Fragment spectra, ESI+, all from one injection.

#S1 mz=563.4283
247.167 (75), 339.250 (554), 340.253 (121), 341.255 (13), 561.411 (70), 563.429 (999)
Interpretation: Tentative composition C32H60NaO6+. Confidence 0.59. Retention 328 s.
Annotated peaks: 563.429: precursor; 339.250: C18H36NaO4+; 247.167: C14H24NaO2+

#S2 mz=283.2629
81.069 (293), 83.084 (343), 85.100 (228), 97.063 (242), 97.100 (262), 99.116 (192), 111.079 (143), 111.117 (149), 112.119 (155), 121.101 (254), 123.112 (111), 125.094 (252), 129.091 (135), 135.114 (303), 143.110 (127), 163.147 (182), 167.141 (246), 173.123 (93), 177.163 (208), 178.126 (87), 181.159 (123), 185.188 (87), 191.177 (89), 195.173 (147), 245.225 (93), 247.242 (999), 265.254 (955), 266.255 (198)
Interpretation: Composition C18H35O2+; not identified further. Retention 329 s.

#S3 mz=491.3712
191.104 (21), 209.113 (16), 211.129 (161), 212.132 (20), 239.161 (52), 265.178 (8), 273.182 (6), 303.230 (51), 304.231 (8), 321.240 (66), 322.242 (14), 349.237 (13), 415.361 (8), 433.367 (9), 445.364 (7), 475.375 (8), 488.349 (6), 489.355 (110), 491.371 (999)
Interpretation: Tentative composition C30H51O5+. This scan alone may not settle the call. Retention 329 s.

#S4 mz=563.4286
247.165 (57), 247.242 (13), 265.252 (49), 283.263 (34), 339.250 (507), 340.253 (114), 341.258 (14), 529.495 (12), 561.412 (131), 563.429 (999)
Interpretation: Tentative composition C32H60NaO6+. Confidence 0.59. Retention 329 s.
Annotated peaks: 563.429: precursor; 339.250: C18H36NaO4+; 283.263: C18H35O2+; 265.252: C18H33O+

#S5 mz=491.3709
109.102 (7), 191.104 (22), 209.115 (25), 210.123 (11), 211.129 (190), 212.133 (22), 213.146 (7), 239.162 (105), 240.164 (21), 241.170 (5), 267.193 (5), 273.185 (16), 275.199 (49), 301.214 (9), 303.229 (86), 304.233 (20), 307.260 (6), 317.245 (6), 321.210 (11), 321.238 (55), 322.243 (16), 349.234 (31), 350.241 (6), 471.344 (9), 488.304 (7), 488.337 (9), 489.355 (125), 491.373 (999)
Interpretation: Tentative composition C30H51O5+. This scan alone may not settle the call. Retention 330 s.

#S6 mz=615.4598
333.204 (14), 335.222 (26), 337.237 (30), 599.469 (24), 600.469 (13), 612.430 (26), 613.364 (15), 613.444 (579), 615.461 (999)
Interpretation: Tentative composition C38H63O6+. This scan alone may not settle the call. Retention 330 s.

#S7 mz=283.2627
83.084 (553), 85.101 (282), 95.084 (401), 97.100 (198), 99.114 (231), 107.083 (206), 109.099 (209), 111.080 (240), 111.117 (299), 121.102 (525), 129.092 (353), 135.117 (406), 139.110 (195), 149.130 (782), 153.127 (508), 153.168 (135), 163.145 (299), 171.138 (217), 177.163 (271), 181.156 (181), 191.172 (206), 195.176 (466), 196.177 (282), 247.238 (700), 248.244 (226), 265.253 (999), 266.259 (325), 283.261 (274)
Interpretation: Composition C18H35O2+; not identified further. This scan alone may not settle the call. Retention 330 s.

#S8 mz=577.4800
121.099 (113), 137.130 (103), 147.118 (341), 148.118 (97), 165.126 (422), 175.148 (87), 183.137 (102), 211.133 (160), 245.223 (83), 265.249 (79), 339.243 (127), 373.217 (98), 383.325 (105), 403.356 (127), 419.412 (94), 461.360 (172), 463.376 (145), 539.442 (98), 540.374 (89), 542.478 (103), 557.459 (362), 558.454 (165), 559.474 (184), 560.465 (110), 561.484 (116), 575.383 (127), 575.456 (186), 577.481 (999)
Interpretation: Composition C36H65O5+; not identified further. This scan alone may not settle the call. Retention 331 s.

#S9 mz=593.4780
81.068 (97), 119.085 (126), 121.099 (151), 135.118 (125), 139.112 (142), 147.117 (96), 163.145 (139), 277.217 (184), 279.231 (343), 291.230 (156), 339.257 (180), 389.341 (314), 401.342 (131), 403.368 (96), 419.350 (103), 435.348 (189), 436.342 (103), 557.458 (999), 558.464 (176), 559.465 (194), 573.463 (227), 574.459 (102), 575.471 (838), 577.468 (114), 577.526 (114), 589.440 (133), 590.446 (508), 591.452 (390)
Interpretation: Tentative composition C36H65O6+. This scan alone may not settle the call. Retention 332 s.

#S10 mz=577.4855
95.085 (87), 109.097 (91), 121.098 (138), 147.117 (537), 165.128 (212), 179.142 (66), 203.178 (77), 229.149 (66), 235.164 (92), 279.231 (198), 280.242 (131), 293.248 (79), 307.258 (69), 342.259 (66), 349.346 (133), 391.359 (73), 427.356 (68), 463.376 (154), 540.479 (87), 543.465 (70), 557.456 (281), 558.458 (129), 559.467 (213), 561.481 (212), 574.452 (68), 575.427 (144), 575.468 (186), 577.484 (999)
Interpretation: Fragments with one fitting formula: 95.085 C7H11+. Retention 332 s.

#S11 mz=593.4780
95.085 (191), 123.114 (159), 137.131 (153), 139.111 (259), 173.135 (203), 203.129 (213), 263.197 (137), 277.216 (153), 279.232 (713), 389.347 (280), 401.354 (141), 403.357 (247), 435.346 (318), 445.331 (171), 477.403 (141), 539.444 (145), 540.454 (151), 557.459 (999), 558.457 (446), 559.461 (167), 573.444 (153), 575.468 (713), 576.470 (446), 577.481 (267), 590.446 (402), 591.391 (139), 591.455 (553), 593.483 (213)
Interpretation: Composition C36H65O6+; not identified further. This scan alone may not settle the call. Retention 333 s.

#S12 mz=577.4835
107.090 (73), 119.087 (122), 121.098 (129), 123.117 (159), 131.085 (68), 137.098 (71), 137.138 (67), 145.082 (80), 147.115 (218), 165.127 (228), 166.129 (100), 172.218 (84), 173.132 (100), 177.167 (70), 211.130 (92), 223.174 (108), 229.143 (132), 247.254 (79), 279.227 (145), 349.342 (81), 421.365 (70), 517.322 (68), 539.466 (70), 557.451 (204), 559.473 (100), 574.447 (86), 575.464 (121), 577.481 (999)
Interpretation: Composition C36H65O5+; not identified further. This scan alone may not settle the call. Retention 334 s.

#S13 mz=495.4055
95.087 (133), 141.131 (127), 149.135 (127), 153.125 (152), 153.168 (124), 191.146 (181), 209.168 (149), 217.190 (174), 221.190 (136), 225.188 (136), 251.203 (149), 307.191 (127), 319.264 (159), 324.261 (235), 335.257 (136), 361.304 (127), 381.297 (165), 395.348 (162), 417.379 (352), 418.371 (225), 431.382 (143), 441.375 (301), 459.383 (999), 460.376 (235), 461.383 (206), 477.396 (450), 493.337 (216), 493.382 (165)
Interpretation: Tentative composition C30H55O5+. This scan alone may not settle the call. Much of the strong signal is not assigned to this ion. Retention 334 s.

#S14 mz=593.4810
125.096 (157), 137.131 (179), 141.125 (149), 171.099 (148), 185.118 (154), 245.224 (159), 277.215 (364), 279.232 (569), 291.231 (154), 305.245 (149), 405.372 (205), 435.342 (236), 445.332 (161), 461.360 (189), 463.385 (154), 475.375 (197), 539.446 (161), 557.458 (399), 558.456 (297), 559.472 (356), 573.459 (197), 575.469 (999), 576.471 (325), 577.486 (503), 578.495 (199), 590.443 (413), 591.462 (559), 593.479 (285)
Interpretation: Losses from the precursor: H2O to 575.469, 2 H2O to 557.458. Fragments with one fitting formula: 125.096 C8H13O+. Retention 335 s.

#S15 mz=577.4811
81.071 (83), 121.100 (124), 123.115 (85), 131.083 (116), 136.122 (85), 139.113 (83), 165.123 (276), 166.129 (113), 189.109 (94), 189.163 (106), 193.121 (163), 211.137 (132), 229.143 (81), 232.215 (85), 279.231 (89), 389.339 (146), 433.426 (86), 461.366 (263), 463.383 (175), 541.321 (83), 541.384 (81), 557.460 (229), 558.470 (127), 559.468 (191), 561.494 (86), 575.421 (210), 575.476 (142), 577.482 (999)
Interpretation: Tentative composition C36H65O5+. This scan alone may not settle the call. Retention 335 s.

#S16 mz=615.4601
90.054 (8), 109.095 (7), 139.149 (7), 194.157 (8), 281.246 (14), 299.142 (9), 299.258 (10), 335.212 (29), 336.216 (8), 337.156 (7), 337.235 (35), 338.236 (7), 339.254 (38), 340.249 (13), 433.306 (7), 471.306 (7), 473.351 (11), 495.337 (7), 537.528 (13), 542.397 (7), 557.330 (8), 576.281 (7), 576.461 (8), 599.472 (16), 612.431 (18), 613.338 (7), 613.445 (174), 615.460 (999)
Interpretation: Tentative composition C36H64NaO6+. This scan alone may not settle the call. Retention 335 s.

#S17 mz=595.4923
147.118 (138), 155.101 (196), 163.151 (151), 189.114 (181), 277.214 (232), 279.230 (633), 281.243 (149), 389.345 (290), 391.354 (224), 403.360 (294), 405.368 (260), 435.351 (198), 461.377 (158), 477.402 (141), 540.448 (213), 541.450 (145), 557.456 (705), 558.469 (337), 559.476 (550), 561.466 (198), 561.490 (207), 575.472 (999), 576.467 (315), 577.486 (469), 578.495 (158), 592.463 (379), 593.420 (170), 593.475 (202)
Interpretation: Tentative composition C36H67O6+. Retention 336 s.

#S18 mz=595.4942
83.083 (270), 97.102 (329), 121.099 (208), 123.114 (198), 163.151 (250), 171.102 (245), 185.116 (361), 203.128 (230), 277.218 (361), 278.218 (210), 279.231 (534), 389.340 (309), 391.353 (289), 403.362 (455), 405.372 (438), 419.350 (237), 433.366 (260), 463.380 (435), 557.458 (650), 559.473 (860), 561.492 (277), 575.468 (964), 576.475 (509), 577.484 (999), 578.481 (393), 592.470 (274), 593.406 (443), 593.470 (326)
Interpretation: Tentative composition C36H67O6+. This scan alone may not settle the call. Retention 337 s.

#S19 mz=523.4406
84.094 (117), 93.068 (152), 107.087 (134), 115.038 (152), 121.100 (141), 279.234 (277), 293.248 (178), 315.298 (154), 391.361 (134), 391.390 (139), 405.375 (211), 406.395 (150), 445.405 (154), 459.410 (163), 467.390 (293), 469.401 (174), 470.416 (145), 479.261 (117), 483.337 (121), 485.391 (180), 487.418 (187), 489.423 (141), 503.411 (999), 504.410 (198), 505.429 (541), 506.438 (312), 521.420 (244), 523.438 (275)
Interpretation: Losses from the precursor: H2O to 505.429, 2 H2O to 487.418. Retention 337 s.

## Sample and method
Sample origin: Homo sapiens
MS platform: maXis
Preparation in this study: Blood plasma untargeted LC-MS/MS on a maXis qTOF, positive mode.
This injection: time: 120 min after dosing; clinical group: before antibiotics; method: LC-MS/MS positive mode maXis; treatment: probe drugs (omeprazole, dextromethorphan, caffeine, midazolam); material: blood plasma
Project: INN - Drug Metabolism Blood
